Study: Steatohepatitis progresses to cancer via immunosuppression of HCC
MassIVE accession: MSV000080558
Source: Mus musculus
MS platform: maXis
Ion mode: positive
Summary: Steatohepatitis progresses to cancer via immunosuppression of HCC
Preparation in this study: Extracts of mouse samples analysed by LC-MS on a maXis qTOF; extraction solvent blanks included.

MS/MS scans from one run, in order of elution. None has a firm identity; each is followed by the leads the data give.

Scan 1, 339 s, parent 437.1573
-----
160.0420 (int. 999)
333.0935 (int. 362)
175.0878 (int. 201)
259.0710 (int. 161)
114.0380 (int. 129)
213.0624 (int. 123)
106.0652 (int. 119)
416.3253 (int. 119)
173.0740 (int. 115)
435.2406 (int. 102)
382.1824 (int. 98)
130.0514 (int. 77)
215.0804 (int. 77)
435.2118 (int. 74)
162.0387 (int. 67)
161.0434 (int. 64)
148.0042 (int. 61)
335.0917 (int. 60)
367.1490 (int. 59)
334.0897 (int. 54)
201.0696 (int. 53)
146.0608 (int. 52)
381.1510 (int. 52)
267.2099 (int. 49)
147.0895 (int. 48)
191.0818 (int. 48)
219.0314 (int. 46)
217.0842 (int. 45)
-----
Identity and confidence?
By mass alone: 106.0652 C7H8N+. No confident formula. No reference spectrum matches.

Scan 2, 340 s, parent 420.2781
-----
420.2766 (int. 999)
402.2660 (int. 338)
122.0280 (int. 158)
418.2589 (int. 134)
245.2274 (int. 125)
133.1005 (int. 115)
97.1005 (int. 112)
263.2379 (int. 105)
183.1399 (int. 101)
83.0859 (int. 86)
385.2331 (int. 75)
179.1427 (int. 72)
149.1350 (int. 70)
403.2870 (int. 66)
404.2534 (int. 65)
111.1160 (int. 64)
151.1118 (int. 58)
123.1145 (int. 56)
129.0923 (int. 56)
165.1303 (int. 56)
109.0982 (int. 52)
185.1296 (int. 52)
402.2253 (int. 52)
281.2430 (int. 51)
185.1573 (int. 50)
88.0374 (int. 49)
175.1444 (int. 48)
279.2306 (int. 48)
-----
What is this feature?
Best ion formula, uncertain: C24H38NO5+. This scan alone may not settle the call. (p = 0.71).
Annotated peaks: 83.0859 C6H11+; 97.1005 C7H13+; 111.1160 C8H15+; 129.0923 C7H13O2+; 133.1005 C10H13+; 151.1118 C10H15O+; 179.1427 C12H19O+; 245.2274 C18H29+; 263.2379 C18H31O+; 279.2306 C18H31O2+; 385.2331 C24H33O4+ (H2O + NH3 lost); 402.2660 C24H36NO4+ (H2O lost); 420.2766 C24H38NO5+ precursor

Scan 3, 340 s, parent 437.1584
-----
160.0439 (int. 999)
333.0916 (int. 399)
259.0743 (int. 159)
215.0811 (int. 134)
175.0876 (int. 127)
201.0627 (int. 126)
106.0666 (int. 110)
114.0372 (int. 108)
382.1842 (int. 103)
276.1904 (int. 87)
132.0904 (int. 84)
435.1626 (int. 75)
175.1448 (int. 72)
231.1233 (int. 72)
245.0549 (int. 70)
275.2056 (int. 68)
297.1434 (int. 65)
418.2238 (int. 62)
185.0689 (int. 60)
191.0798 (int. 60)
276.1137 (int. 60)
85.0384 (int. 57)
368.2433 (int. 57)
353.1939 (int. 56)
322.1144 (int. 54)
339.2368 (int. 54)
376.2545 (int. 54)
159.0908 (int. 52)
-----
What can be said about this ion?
By mass alone: 85.0384 C3H5N2O+. Ranked ion formulas (unconfirmed): C17H29N2O9S+, score 0.09. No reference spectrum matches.

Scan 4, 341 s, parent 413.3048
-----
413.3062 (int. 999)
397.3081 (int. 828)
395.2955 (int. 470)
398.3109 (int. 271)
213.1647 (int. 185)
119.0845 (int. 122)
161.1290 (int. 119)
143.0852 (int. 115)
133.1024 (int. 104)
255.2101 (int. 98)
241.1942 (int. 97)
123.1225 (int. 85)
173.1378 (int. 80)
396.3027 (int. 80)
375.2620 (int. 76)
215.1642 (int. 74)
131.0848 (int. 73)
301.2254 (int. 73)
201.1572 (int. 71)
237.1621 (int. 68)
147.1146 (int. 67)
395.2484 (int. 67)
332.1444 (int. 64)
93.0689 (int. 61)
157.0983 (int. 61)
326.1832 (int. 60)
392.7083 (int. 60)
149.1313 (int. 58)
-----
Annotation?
The ion is C27H41O3+.

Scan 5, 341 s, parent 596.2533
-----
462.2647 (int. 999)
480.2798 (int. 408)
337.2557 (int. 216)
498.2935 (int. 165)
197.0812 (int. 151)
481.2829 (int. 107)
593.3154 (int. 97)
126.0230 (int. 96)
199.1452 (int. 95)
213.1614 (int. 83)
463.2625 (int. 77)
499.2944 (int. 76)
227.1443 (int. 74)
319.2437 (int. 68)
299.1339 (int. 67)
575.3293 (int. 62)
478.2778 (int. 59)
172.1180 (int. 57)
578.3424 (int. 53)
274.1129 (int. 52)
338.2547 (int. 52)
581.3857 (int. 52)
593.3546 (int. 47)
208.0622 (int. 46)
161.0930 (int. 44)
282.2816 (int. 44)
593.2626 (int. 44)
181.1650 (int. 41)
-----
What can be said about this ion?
[M+H]+ of C26H45NO10S2; a weak lead is 3-Sulfocholyltaurine, CC(CCC(=O)NCCS(=O)(=O)O)C1CCC2C3C(O)CC4CC(OS(=O)(=O)O)CCC4(C)C3CC(O)C12C or something close to it. Likely class: Steroids and steroid derivatives. (p = 0.51).
Annotated peaks: 126.0230 C2H8NO3S+; 197.0812 C10H13O4+; 213.1614 C16H21+; 282.2816 C18H36NO+; 338.2547 C16H36NO6+
Structure candidates for C26H45NO10S2 [M+H]+, most likely first: 3-Sulfocholyltaurine, CC(CCC(=O)NCCS(=O)(=O)O)C1CCC2C3C(O)CC4CC(OS(=O)(=O)O)CCC4(C)C3CC(O)C12C: 32%; CC(CCC(=O)NCCS(=O)(=O)O)C1CCC2C3C(OS(=O)(=O)O)CC4CC(O)CCC4(C)C3CC(O)C12C: 7%; CC(CCC(=O)NCCS(=O)(=O)O)C1CCC2C3C(OS(=O)(=O)O)C(O)C4CC(O)CCC4(C)C3CCC12C: 3%; none of these: 58%

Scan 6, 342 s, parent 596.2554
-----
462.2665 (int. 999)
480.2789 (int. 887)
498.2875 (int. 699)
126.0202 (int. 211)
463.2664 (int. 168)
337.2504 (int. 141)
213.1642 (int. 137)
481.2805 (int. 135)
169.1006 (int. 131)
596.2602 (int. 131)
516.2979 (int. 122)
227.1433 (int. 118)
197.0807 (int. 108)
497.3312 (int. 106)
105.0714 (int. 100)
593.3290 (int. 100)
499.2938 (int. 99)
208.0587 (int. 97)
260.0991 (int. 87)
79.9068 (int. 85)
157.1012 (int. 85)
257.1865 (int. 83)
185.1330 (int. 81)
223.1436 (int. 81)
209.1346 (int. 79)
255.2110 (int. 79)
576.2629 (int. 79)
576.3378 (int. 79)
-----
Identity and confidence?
[M+H]+ of C26H45NO10S2; a weak lead is 3-Sulfocholyltaurine, CC(CCC(=O)NCCS(=O)(=O)O)C1CCC2C3C(O)CC4CC(OS(=O)(=O)O)CCC4(C)C3CC(O)C12C or something close to it. Likely class: Steroids and steroid derivatives. (p = 0.51).
Annotated peaks: 105.0714 C8H9+; 126.0202 C2H8NO3S+; 157.1012 C12H13+; 169.1006 C13H13+; 185.1330 C14H17+; 197.0807 C10H13O4+; 209.1346 C13H21S+; 213.1642 C16H21+; 227.1433 C16H19O+; 255.2110 C19H27+; 260.0991 C7H18NO9+; 337.2504 C24H33O+; 498.2875 C26H44NO6S+ (H2O4S lost); 516.2979 C26H46NO7S+ (SO3 lost); 596.2602 C26H46NO10S2+ precursor
Structure candidates for C26H45NO10S2 [M+H]+, most likely first: 3-Sulfocholyltaurine, CC(CCC(=O)NCCS(=O)(=O)O)C1CCC2C3C(O)CC4CC(OS(=O)(=O)O)CCC4(C)C3CC(O)C12C: 32%; CC(CCC(=O)NCCS(=O)(=O)O)C1CCC2C3C(OS(=O)(=O)O)CC4CC(O)CCC4(C)C3CC(O)C12C: 7%; CC(CCC(=O)NCCS(=O)(=O)O)C1CCC2C3C(OS(=O)(=O)O)C(O)C4CC(O)CCC4(C)C3CCC12C: 3%; none of these: 58%

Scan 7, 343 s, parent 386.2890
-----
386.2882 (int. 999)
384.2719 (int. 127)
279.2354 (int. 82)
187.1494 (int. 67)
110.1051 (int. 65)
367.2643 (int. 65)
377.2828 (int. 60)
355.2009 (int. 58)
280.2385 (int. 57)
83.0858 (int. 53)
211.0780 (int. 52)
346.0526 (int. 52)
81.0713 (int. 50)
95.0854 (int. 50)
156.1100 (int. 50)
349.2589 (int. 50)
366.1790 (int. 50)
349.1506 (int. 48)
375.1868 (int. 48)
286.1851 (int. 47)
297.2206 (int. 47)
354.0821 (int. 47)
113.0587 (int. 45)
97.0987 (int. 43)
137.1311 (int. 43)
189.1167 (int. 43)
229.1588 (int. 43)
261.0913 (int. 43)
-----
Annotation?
Best ion formula, uncertain: C21H40NO5+. This scan alone may not settle the call.

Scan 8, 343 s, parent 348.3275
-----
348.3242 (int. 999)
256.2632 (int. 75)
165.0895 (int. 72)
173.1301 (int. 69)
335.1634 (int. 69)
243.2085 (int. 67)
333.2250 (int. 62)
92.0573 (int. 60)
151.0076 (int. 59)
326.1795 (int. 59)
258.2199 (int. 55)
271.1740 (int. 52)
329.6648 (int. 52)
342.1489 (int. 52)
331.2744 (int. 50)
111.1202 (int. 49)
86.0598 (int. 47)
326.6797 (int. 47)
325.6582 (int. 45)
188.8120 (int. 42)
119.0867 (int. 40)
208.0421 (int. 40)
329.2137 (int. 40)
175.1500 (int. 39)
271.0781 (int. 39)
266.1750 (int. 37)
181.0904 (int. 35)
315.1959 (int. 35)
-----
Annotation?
Best ion formula, uncertain: C23H42NO+. This scan alone may not settle the call.

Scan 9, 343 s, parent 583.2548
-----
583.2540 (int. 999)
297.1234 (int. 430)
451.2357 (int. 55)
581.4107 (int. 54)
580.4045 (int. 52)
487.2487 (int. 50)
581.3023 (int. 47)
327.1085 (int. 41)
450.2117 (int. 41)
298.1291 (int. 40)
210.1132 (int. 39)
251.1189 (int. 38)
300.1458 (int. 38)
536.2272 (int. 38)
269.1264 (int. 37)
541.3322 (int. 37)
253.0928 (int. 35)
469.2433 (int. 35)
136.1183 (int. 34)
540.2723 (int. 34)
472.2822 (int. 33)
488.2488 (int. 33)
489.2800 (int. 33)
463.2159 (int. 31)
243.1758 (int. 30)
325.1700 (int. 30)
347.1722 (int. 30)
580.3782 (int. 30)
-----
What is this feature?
Best ion formula, uncertain: C33H35N4O6+. (p = 0.69).
Annotated peaks: 210.1132 C11H16NO3+; 243.1758 C17H23O+; 251.1189 C16H15N2O+; 253.0928 C10H13N4O4+; 297.1234 C17H17N2O3+; 300.1458 C14H22NO6+; 325.1700 C23H21N2+; 327.1085 C16H15N4O4+; 583.2540 C33H35N4O6+ precursor

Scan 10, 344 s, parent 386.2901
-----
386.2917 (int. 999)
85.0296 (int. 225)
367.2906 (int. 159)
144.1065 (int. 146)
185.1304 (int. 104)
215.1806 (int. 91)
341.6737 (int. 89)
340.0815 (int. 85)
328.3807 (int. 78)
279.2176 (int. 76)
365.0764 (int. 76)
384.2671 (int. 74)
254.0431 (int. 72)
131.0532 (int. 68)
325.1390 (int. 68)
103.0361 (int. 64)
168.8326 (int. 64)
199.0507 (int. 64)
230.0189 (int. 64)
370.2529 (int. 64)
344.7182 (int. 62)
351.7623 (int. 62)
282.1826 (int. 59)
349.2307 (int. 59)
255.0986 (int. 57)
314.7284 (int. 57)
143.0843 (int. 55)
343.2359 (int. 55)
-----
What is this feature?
Best ion formula, uncertain: C21H40NO5+. This scan alone may not settle the call.

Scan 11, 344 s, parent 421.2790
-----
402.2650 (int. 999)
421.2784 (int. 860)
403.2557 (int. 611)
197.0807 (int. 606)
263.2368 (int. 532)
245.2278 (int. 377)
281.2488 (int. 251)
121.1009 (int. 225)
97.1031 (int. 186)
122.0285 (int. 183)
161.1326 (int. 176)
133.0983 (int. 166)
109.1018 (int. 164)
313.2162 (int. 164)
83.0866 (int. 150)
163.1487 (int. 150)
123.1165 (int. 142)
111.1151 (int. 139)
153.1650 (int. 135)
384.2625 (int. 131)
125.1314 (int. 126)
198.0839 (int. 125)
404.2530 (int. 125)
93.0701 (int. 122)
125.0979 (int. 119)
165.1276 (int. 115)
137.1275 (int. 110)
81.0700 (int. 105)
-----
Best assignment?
Losses from the precursor: NH3 to 404.2530. By mass alone: 163.1487 C12H19+, 161.1326 C12H17+, 153.1650 C11H21+, 125.1314 C9H17+, 111.1151 C8H15+, 109.1018 C8H13+, 93.0701 C7H9+, 83.0866 C6H11+. No confident formula. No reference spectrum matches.

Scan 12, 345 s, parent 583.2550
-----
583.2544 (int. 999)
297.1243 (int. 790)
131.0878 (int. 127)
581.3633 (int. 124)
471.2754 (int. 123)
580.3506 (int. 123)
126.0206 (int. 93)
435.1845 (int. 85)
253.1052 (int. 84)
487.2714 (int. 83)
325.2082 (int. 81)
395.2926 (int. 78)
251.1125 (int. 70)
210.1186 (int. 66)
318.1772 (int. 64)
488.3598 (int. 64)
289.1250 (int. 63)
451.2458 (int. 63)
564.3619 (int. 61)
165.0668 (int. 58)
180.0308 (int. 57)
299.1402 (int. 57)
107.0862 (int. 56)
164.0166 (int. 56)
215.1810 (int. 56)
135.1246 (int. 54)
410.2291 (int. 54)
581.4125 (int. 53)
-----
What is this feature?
Best ion formula, uncertain: C33H35N4O6+. (p = 0.60).
Annotated peaks: 107.0862 C8H11+; 135.1246 C4H15N4O+; 165.0668 C8H9N2O2+; 215.1810 C16H23+; 251.1125 C11H15N4O3+; 253.1052 C13H17O5+; 289.1250 C20H17O2+; 583.2544 C33H35N4O6+ precursor

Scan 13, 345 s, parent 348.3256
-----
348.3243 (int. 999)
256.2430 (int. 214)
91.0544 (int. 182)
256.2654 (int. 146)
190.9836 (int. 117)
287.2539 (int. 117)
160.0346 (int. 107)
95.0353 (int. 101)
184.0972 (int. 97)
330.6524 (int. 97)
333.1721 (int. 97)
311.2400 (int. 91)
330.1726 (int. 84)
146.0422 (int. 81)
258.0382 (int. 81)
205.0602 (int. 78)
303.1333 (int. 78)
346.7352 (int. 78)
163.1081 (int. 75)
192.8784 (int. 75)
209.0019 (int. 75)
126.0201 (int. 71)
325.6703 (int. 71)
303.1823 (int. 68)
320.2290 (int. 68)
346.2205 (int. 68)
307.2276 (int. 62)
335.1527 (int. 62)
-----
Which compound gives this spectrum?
Best ion formula, uncertain: C23H42NO+. This scan alone may not settle the call.

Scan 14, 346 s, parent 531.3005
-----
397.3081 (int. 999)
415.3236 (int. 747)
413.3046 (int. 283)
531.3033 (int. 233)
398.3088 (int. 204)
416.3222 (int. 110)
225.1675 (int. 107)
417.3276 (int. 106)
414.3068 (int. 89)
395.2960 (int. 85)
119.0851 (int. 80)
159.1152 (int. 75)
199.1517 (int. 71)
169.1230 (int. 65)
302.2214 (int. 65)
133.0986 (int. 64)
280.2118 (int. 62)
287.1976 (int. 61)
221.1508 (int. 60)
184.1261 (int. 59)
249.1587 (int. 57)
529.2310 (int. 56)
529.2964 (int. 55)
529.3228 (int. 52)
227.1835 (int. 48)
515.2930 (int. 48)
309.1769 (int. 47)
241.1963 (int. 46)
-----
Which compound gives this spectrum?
The ion is C27H47O8S+. Much of the strong signal is not assigned to this ion.

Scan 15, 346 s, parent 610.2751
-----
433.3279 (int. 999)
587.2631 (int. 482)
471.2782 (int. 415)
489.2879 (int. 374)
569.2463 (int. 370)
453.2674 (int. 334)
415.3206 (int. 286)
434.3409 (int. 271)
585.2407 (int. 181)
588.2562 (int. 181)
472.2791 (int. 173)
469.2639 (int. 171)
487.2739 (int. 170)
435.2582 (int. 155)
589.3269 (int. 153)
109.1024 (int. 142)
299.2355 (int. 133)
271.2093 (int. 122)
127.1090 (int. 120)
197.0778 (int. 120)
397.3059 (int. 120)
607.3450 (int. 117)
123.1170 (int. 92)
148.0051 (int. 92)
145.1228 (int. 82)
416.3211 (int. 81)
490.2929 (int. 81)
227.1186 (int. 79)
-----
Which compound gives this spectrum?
By mass alone: 123.1170 C9H15+, 109.1024 C8H13+. No confident formula. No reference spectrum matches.

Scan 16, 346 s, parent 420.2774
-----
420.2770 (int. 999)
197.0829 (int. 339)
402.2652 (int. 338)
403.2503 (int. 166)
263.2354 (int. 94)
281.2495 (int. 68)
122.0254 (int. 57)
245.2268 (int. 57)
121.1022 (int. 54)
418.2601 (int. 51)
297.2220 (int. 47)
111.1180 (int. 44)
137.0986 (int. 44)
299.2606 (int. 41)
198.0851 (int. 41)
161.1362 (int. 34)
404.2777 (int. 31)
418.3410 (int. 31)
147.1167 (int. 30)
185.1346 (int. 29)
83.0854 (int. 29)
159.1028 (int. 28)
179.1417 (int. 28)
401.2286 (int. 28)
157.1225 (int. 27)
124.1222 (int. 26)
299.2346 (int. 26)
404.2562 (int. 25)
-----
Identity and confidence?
Likely formula C21H41NO5S ([M+H]+, ion C21H42NO5S+). This scan alone may not settle the call. (p = 0.92).
Annotated peaks: 83.0854 C6H11+; 111.1180 C8H15+; 121.1022 C9H13+; 122.0254 C3H8NO2S+; 147.1167 C11H15+; 157.1225 C9H17O2+; 159.1028 C8H15O3+; 161.1362 C9H21S+; 179.1417 C12H19O+; 185.1346 C11H21S+; 197.0829 C7H17O4S+; 245.2268 C18H29+; 263.2354 C18H31O+; 281.2495 C18H33O2+; 297.2220 C18H33OS+; 299.2606 C18H35O3+; 402.2652 C21H40NO4S+ (H2O lost); 403.2503 C21H39O5S+ (NH3 lost); 420.2770 C21H42NO5S+ precursor

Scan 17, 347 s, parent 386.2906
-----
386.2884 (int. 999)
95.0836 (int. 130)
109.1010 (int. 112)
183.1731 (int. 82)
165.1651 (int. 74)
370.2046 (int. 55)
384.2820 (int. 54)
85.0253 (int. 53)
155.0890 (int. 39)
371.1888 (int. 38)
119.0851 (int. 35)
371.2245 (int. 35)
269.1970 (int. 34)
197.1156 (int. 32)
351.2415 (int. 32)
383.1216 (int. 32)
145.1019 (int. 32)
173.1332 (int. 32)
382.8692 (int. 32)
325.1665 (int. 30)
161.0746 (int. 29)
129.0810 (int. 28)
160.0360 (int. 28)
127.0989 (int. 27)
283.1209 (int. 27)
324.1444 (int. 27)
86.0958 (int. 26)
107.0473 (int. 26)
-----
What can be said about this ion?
Best ion formula, uncertain: C21H40NO5+. This scan alone may not settle the call.

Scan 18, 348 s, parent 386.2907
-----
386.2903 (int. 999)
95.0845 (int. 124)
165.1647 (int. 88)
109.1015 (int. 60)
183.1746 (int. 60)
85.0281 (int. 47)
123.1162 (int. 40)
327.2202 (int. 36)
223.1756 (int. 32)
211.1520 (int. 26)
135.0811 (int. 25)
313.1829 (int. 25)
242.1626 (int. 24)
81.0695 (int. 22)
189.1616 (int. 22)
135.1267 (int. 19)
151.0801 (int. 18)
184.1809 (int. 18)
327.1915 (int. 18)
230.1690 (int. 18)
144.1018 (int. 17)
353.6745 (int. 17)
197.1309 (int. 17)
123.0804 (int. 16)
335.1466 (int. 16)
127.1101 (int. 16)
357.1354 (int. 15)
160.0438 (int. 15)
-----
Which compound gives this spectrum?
Best ion formula, uncertain: C21H40NO5+. (p = 0.87).
Annotated peaks: 81.0695 C6H9+; 85.0281 C4H5O2+; 95.0845 C7H11+; 109.1015 C8H13+; 123.0804 C8H11O+; 123.1162 C9H15+; 127.1101 C8H15O+; 135.0811 C9H11O+; 144.1018 C7H14NO2+; 165.1647 C12H21+; 183.1746 C12H23O+; 189.1616 C14H21+; 197.1309 C15H17+; 386.2903 C21H40NO5+ precursor
Structure candidates for C21H36O5 [M+NH4]+, most likely first: Carboprost, CCCCCC(C)(O)C=CC1C(O)CC(O)C1CC=CCCCC(=O)O: 10%; COC(=O)C(C)C1CCC(C)(CCC2=C(C)C(OC)CCC2(C)C)OO1: 5%; none of these: 85%

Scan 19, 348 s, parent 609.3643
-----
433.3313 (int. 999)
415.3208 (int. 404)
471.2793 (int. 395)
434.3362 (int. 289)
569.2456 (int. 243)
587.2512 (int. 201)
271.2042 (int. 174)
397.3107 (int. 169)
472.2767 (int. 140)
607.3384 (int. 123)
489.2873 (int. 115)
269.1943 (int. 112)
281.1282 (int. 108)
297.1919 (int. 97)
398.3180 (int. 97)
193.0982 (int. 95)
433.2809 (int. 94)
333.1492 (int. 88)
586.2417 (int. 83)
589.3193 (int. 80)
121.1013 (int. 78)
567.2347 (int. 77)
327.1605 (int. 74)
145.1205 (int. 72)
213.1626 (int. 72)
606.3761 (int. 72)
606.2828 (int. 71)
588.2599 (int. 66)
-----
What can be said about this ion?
Best ion formula, uncertain: C33H53O10+. (p = 0.56).
Annotated peaks: 121.1013 C9H13+; 145.1205 C8H17O2+; 213.1626 C16H21+; 271.2042 C19H27O+; 297.1919 C13H29O7+; 327.1605 C20H23O4+; 333.1492 C22H21O3+; 397.3107 C27H41O2+; 415.3208 C27H43O3+; 433.2809 C22H41O8+; 433.3313 C27H45O4+; 489.2873 C28H41O7+
